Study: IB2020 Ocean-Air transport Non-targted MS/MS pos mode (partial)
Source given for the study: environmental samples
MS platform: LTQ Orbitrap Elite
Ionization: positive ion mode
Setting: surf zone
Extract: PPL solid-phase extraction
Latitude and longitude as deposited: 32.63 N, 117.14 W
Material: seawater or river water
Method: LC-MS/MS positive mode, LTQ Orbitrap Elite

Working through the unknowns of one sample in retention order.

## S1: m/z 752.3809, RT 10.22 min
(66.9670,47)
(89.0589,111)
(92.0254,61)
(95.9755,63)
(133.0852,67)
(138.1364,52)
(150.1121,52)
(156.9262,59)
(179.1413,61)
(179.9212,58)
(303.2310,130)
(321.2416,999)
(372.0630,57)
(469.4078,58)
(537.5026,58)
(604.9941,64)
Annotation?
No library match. No formula scored well. Low-mass fragments fit 150.1121 C6H16NO3+, 89.0589 C4H9O2+.

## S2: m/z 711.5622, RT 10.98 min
(57.0695,501) <C4H9+>
(59.0487,184) <C3H7O+>
(63.9622,36)
(69.0694,142) <C5H9+>
(71.0850,999) <C5H11+>
(73.0648,45) <C4H9O+>
(83.0850,109) <C6H11+>
(85.1006,994) <C6H13+>
(87.0435,151) <C4H7O2+>
(87.0800,84) <C5H11O+>
(89.0591,766)
(97.1006,159) <C7H13+>
(99.1161,127) <C7H15+>
(101.0591,89) <C5H9O2+>
(103.0748,207) <C5H11O2+>
(107.0701,48) <C4H11O3+>
(111.1162,251) <C8H15+>
(113.1318,89) <C8H17+>
(117.0901,76) <C6H13O2+>
(125.1318,110) <C9H17+>
(127.1477,60) <C9H19+>
(129.0899,61) <C7H13O2+>
(130.0855,64)
(131.1055,142) <C7H15O2+>
(133.0853,403)
(147.1007,198) <C7H15O3+>
(171.1370,82) <C10H19O2+>
(177.1122,56)
(191.1269,75) <C9H19O4+>
(227.2009,135)
(228.2021,62)
(297.2774,65) <C19H37O2+>
(311.2925,183) <C20H39O2+>
(484.5070,34)
(631.2520,35)
(702.7069,43)
Which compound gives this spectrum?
Ion C38H79O11+, likely [M+H]+ of C38H78O11; structure open. Likely class: Organooxygen compounds.
Candidates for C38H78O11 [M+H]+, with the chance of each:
  CCCCCCCCCCCCCCCCCCOCCOCCOCCOCCOCCOCCOCCOCCOCCOCCO, p=0.11
  CCCCCCCCCCCCCCOCC(C)OCC(C)OCC(C)OCC(C)OCCOCCOCCOCCOCCOCCO, p=0.10
  CCCCCCCCCCCCCCCOCC(C)OCC(C)OCC(C)OCCOCCOCCOCCOCCOCCOCCO, p=0.04
  not listed, p=0.75

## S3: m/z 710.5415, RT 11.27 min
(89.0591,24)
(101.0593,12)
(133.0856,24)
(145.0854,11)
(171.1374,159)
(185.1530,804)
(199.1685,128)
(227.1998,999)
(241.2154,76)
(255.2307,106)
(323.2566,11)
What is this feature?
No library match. Ranked ion formulas (unconfirmed): C37H76NO11+ 0.67. The first would be C37H72O11 as [M+NH4]+. Assuming C37H76NO11+: assigned ions: 255.2307 C16H31O2+, 241.2154 C15H29O2+, 227.1998 C14H27O2+, 199.1685 C12H23O2+, 185.1530 C11H21O2+, 171.1374 C10H19O2+.

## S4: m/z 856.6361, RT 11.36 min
(70.9390,14)
(96.9373,12)
(97.8737,12)
(105.1425,15)
(118.9712,15)
(142.1353,15)
(144.1005,16)
(155.1209,14)
(158.9917,13)
(171.1368,17)
(194.8260,15)
(199.1686,851) <C12H23O2+>
(200.1732,20)
(227.1998,999) <C14H27O2+>
(228.2032,46)
(237.0335,13)
(255.2327,15)
(432.8185,16)
(453.8623,14)
(528.3697,46) <C25H54NO10+>
(546.3782,48)
(571.0993,17)
(576.6402,15)
(669.3331,14)
Identity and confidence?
Likely CCCCCCCCCCCC(=O)OCCOCCOCCOCCOCCOCCOCCOCCOCCOCCOCCOC(=O)CCCCCCCCC or a close isomer (C44H86O14, [M+NH4]+).
Candidates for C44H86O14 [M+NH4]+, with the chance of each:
  CCCCCCCCCCCC(=O)OCCOCCOCCOCCOCCOCCOCCOCCOCCOCCOCCOC(=O)CCCCCCCCC, p=0.76
  not listed, p=0.24

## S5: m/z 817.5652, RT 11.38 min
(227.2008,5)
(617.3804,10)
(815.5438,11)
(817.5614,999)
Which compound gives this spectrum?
Composition C42H82NaO13+; not identified further. Another ion of the same compound would help confirm this.

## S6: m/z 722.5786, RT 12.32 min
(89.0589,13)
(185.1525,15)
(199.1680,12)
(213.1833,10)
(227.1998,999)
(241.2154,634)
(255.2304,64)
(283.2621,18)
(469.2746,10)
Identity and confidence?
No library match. Ranked ion formulas (unconfirmed): C39H80NO10+ 0.60. Assuming C39H80NO10+: main product ions: 255.2304 C16H31O2+, 241.2154 C15H29O2+, 227.1998 C14H27O2+.

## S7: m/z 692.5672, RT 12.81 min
(199.1683,98) <C12H23O2+>
(213.1839,11)
(227.1997,999) <C14H27O2+>
(241.2153,170) <C15H29O2+>
(255.2309,506) <C16H31O2+>
(269.2462,14)
(271.2243,14)
(283.2621,116) <C18H35O2+>
Annotation?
Ion C38H78NO9+, likely [M+NH4]+ of C38H74O9; structure open.
Candidates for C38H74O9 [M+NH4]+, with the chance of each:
  CCCCCCCCCCCCCC(=O)OCCOCCOCCOCCOCCOCCOC(=O)CCCCCCCCCCC (in silico), p=0.22
  not listed, p=0.78

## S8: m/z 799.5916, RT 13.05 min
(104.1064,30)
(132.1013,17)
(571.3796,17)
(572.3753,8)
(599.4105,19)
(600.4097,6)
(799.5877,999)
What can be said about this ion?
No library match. No formula scored well. Low-mass fragments fit 132.1013 C6H14NO2+, 104.1064 C5H14NO+. Commonly read as 104.1064 (choline), though other structures fit.

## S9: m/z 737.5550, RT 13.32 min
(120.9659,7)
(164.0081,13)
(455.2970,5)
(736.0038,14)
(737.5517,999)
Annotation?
Best ion formula, uncertain: C40H79N2NaO6P+.
